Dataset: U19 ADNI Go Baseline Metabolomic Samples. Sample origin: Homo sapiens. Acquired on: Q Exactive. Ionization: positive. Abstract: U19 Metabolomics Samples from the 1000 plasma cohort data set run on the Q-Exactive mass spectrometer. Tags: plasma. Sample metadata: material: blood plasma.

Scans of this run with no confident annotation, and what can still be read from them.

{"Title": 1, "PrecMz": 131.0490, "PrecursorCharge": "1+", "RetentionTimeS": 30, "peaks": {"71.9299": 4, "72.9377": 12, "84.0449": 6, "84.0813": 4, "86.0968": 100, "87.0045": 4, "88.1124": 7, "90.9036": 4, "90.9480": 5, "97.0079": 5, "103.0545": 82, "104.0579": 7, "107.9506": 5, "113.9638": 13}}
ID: Precursor loses CO to 103.0545. Small ions: 103.0545 C8H7+.

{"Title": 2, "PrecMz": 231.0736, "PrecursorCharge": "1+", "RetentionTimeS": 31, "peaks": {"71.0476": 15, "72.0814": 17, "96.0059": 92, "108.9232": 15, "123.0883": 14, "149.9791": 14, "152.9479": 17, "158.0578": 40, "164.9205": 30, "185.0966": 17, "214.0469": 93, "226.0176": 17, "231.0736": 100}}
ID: C10H12N2NaO3+; most likely C10H12N2O3 as [M+Na]+. No structure assigned. This scan alone may not settle the call.
Peak assignments: 72.0814 C4H10N+ | 96.0059 C2H3NNaO2+ | 158.0578 C8H9NNaO+ | 214.0469 C10H9NNaO3+ | 231.0736 C10H12N2NaO3+ precursor
Ranked candidates for C10H12N2O3 [M+Na]+: Kynurenine, Nc1ccccc1C(=O)CC(N)C(=O)O: 0.27 | none of these: 0.73

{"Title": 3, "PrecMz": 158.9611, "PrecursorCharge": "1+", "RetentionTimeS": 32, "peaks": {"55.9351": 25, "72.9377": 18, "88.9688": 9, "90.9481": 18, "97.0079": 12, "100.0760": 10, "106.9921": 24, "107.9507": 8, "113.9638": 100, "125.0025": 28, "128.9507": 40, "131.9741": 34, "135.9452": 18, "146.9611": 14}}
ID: Likely inorganic or metal-containing ion.

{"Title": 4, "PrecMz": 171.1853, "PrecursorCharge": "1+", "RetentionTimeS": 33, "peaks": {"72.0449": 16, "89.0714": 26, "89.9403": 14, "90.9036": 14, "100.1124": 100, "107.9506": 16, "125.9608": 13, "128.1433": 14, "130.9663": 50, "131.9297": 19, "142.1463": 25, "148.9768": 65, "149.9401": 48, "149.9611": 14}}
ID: C10H23N2+; most likely C10H22N2 as [M+H]+. No structure assigned. Some main peaks are unassigned, so the spectrum may be mixed.

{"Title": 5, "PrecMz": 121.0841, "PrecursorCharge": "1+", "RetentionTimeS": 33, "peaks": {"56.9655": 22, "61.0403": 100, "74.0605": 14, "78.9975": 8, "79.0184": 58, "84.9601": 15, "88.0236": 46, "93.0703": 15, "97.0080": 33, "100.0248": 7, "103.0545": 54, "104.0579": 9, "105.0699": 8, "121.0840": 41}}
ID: Ion formula probably C8H10N+. The selected precursor is its M+1 isotope peak.

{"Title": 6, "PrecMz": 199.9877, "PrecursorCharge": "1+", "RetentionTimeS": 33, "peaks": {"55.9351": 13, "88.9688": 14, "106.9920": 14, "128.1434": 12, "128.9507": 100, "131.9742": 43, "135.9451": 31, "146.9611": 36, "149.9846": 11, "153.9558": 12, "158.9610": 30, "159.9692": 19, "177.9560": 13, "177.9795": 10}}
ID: Likely inorganic or metal-containing ion.

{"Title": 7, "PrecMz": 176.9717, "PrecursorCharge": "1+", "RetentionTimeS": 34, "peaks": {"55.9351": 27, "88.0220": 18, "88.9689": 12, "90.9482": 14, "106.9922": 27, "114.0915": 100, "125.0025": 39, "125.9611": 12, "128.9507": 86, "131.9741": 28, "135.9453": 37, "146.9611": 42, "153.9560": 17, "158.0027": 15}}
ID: Likely inorganic or metal-containing ion.

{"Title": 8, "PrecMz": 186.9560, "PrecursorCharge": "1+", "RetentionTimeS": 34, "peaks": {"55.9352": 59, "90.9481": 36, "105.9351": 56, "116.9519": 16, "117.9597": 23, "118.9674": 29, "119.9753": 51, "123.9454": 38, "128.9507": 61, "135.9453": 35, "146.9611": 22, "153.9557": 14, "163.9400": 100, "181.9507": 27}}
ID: Likely inorganic or metal-containing ion.

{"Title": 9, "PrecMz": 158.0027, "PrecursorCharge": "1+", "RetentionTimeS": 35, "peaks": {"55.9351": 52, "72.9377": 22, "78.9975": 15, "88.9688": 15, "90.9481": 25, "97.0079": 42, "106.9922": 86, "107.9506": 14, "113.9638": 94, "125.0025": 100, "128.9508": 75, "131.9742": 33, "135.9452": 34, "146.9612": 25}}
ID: Likely inorganic or metal-containing ion. This scan alone may not settle the call.

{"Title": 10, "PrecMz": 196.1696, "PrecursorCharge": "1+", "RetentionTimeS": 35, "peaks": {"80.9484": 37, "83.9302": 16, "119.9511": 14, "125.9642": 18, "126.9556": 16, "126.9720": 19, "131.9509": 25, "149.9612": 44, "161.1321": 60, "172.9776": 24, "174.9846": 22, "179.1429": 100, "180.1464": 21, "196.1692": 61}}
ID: The ion is C12H22NO+. Some main peaks are unassigned, so the spectrum may be mixed.

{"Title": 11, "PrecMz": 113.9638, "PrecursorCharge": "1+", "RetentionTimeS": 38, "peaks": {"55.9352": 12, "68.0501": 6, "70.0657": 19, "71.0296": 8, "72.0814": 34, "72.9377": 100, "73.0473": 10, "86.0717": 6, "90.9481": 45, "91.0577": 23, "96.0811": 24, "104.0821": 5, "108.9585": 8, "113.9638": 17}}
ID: Likely iron adduct ion: FeC2H4NO+.

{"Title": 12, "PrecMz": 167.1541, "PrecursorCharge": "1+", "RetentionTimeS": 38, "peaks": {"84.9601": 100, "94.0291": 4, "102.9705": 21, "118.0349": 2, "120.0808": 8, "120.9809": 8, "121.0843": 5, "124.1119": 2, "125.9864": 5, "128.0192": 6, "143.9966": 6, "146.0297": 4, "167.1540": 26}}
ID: Ion formula probably C10H19N2+. This spectrum alone may not be enough to confirm it. Some main peaks are unassigned, so the spectrum may be mixed.

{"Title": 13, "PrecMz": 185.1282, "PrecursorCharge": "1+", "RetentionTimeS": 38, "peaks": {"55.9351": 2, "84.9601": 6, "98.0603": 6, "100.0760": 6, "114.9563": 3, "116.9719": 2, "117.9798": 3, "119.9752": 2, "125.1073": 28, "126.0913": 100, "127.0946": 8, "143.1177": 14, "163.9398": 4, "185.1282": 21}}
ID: [M+H]+ of C9H16N2O2; best candidate, uncertain: N-[3-(2-oxopyrrolidin-1-yl)propyl]acetamide, CC(=O)NCCCN1CCCC1=O.
Peak assignments: 98.0603 C5H8NO+ | 100.0760 C5H10NO+ | 125.1073 C7H13N2+ | 126.0913 C7H12NO+ | 143.1177 C7H15N2O+ | 185.1282 C9H17N2O2+ precursor
Ranked candidates for C9H16N2O2 [M+H]+: N-[3-(2-oxopyrrolidin-1-yl)propyl]acetamide, CC(=O)NCCCN1CCCC1=O: 0.51 | none of these: 0.49

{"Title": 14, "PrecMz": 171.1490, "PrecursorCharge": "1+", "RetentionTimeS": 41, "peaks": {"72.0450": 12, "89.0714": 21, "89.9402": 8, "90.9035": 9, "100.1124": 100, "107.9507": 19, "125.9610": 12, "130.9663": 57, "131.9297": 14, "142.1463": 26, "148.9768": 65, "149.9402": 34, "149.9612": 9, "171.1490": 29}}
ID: C9H19N2O+; most likely C9H18N2O as [M+H]+. No structure assigned. Some main peaks are unassigned, so the spectrum may be mixed.

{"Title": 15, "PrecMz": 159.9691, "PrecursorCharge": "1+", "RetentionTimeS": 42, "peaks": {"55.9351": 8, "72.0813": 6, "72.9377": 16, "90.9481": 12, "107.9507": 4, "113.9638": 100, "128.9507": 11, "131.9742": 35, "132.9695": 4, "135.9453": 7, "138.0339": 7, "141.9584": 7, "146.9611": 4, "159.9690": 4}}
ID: Likely inorganic or metal-containing ion.
